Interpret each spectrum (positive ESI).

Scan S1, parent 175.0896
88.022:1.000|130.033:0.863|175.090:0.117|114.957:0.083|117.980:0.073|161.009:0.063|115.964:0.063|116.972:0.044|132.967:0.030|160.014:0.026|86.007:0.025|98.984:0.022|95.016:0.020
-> Ion C7H15N2OS+, likely [M+H]+ of C7H14N2OS; structure open. RT = 4.5 min Collision energy 30.
Possible structures for C7H14N2OS [M+H]+ (probability): N,N-dimethylmorpholine-4-carbothioamide, CN(C)C(=S)N1CCOCC1: 37%; something else: 63%
Annotated peaks: 88.022 = C3H6NS+ (C4H9NO lost); 130.033 = C5H8NOS+ (C2H7N lost); 175.090 = precursor

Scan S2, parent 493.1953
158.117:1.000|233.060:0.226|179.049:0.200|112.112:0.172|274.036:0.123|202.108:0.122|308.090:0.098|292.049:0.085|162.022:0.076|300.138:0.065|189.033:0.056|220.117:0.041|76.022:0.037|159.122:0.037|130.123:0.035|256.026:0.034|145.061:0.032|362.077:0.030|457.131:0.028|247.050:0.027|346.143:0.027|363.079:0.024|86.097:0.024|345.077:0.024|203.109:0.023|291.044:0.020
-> Small ions: 112.112 C7H14N+. Ranked ion formulas (unconfirmed): C19H33N4O9S+ (83% of fragment height). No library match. RT = 4.5 min Collision energy 30.

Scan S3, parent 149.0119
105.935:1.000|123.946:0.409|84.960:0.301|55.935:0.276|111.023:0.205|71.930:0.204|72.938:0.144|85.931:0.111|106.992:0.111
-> Likely inorganic or metal-containing ion. RT = 4.5 min Collision energy 30.

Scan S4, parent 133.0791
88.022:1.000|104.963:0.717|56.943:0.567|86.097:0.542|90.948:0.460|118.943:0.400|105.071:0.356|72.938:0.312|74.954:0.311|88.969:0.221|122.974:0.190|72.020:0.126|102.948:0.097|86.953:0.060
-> Best ion formula, uncertain: C5H13N2S+. Much of the strong signal is not assigned to this ion. RT = 4.6 min Collision energy 30.

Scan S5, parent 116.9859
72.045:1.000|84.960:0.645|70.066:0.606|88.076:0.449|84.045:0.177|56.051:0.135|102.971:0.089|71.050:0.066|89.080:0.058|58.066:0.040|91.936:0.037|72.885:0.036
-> Neutral losses: CH4O to 84.960. Formula: undetermined. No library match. RT = 4.6 min Collision energy 30.

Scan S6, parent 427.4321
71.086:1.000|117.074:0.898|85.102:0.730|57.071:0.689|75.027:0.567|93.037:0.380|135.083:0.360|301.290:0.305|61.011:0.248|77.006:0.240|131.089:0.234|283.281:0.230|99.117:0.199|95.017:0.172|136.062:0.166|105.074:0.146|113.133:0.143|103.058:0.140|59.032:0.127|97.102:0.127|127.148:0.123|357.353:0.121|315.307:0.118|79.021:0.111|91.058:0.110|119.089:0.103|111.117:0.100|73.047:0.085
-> Small ions: 136.062 C5H6N5+, 113.133 C8H17+, 111.117 C8H15+, 99.117 C7H15+, 97.102 C7H13+, 85.102 C6H13+, 71.086 C5H11+. Often a marker: 136.062 (protonated adenine); isomers are possible. Formula: undetermined. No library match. RT = 4.5 min Collision energy 30.

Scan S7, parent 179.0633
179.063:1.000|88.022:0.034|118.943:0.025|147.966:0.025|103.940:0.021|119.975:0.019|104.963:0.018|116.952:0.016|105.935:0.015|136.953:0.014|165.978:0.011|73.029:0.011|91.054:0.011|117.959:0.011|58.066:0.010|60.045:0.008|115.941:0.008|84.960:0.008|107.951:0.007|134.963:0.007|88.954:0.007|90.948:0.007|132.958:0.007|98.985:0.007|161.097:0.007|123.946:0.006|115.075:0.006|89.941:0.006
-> Likely inorganic or metal-containing ion. RT = 4.5 min Collision energy 30.

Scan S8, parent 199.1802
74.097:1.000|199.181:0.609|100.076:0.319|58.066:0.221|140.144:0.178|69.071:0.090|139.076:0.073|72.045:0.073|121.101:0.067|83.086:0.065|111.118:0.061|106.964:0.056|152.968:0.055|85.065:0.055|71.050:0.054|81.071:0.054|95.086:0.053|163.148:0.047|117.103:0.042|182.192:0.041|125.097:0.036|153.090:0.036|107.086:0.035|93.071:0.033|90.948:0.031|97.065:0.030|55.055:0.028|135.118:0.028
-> Best ion formula, uncertain: C11H23N2O+. RT = 4.6 min Collision energy 30.
Annotated peaks: 58.066 = C3H8N+; 69.071 = C5H9+; 71.050 = C4H7O+; 72.045 = C3H6NO+; 74.097 = C4H12N+; 81.071 = C6H9+; 83.086 = C6H11+; 85.065 = C5H9O+; 95.086 = C7H11+; 100.076 = C5H10NO+ (C6H13N lost); 111.118 = C8H15+ (C3H8N2O lost); 117.103 = C5H13N2O+ (C6H10 lost); 121.101 = C9H13+ (C2H10N2O lost); 140.144 = C9H18N+ (C2H5NO lost); 199.181 = precursor

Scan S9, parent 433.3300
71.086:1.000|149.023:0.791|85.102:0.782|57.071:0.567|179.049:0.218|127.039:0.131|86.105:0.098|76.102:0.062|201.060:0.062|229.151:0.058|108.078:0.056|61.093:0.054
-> [M+H]+ of C27H44O4; a weak lead is CCCCCCCCCCOC(=O)c1ccccc1C(=O)OCCC(C)CC(C)(C)C or something close to it. Likely class: Benzene and substituted derivatives. This scan alone may not settle the call. RT = 4.5 min Collision energy 30.
Annotated peaks: 57.071 = C4H9+; 71.086 = C5H11+; 85.102 = C6H13+; 127.039 = C6H7O3+; 149.023 = C8H5O3+

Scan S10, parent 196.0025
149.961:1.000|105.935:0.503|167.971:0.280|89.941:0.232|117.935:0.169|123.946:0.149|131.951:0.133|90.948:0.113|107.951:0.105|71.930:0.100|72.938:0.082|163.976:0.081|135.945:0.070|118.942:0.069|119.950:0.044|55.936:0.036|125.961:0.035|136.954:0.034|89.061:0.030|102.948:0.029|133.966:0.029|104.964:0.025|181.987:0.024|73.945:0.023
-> Likely inorganic or metal-containing ion. RT = 4.6 min Collision energy 30.

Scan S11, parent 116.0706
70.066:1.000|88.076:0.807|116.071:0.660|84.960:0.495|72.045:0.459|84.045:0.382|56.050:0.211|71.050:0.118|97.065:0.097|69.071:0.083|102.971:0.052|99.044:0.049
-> Ion C5H10NO2+, likely [M+H]+ of C5H9NO2; structure open. RT = 4.5 min Collision energy 30.
Annotated peaks: 56.050 = C3H6N+ (C2H4O2 lost); 70.066 = C4H8N+ (CH2O2 lost); 71.050 = C4H7O+ (CH3NO lost); 72.045 = C3H6NO+ (C2H4O lost); 84.045 = C4H6NO+ (CH4O lost); 88.076 = C4H10NO+ (CO lost); 99.044 = C5H7O2+ (NH3 lost); 116.071 = precursor

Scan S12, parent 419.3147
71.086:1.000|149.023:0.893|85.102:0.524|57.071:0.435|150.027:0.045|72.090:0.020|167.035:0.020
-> Small ions: 85.102 C6H13+, 71.086 C5H11+. Formula: undetermined. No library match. RT = 4.6 min Collision energy 30.

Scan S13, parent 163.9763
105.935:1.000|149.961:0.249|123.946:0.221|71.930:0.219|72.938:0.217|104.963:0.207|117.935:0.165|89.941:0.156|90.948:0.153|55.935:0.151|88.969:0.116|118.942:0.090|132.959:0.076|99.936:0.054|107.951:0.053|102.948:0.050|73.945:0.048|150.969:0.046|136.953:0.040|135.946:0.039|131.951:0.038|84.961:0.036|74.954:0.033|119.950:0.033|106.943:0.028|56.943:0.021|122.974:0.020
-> Likely inorganic or metal-containing ion. RT = 4.5 min Collision energy 30.

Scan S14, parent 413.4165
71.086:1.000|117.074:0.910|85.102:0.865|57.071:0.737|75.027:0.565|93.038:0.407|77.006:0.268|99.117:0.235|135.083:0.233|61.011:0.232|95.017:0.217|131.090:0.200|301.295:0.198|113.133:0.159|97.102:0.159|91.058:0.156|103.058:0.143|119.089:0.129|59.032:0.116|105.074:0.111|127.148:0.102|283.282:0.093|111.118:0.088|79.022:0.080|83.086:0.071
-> Small ions: 113.133 C8H17+, 111.118 C8H15+, 99.117 C7H15+, 97.102 C7H13+, 85.102 C6H13+, 83.086 C6H11+, 71.086 C5H11+. Formula: undetermined. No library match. RT = 4.5 min Collision energy 30.

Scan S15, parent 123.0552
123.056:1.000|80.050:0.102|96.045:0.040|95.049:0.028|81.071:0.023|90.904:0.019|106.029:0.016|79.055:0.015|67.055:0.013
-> Likely Nicotinamide, NC(=O)c1cccnc1 or a close isomer (C6H6N2O, [M+H]+). RT = 4.5 min Collision energy 30.
Possible structures for C6H6N2O [M+H]+ (probability): Nicotinamide, NC(=O)c1cccnc1: 44%; Isonicotinamide, NC(=O)c1ccncc1: 5%; something else: 51%
Annotated peaks: 67.055 = C5H7+ (CN2O lost); 80.050 = C5H6N+ (HNCO lost); 96.045 = C5H6NO+ (HCN lost); 106.029 = C6H4NO+ (NH3 lost); 123.056 = precursor

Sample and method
Source: Homo sapiens
Acquired on: Agilent 6545 QTOF
Sample: material: breast cancer cells; strain: MDA-MB-231; genotype: control (empty vector); extract: 80% methanol; chromatography: Reversed phase; Agilent InfityLab Poroshell 120 SB-C18 (100 x 2.1mm, 2.7um)
Project: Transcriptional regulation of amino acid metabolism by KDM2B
